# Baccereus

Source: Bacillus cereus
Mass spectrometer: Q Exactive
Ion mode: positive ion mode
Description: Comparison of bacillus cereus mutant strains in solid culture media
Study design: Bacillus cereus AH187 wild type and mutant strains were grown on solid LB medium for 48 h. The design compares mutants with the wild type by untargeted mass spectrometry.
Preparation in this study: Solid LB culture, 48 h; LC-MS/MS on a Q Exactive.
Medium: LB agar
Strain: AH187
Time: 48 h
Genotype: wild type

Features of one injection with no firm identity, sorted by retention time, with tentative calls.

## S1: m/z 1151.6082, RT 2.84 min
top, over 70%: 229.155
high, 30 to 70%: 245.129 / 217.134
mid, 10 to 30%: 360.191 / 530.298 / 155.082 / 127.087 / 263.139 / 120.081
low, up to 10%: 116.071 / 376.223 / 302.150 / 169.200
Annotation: Fragments with one fitting formula: 155.082 C7H11N2O2+, 127.087 C6H11N2O+, 120.081 C8H10N+.

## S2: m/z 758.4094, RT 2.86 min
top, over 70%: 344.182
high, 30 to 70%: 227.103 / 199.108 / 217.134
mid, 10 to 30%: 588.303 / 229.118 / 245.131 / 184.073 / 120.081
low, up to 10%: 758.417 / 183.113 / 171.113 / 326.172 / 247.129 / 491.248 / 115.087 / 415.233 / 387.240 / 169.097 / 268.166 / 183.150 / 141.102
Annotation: Main product ions: 588.303 C29H42N5O8+, 229.118 C10H17N2O4+, 227.103 C10H15N2O4+, 217.134 C13H17N2O+, 199.108 C9H15N2O3+, 120.081 C8H10N+. Likely formula C37H55N7O10 ([M+H]+, ion C37H56N7O10+). (p = 0.84).
Candidates for C37H55N7O10 [M+H]+, with the chance of each: CC(NC(=O)C(N)C(C)C)C(=O)N1CCCC1C(=O)NC(Cc1ccccc1)C(=O)N1CCCC1C(=O)NC(CCC(=O)O)C(=O)NC(C(=O)O)C(C)C (in silico), p=0.22; something else, p=0.78

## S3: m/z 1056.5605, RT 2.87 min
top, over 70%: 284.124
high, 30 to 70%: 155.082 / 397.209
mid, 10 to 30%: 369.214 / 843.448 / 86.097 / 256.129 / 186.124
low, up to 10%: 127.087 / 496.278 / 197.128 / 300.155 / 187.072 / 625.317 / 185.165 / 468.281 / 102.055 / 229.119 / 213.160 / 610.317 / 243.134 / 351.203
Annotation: Likely formula C46H77N11O17 ([M+H]+, ion C46H78N11O17+). This scan alone may not settle the call. (p = 0.77)
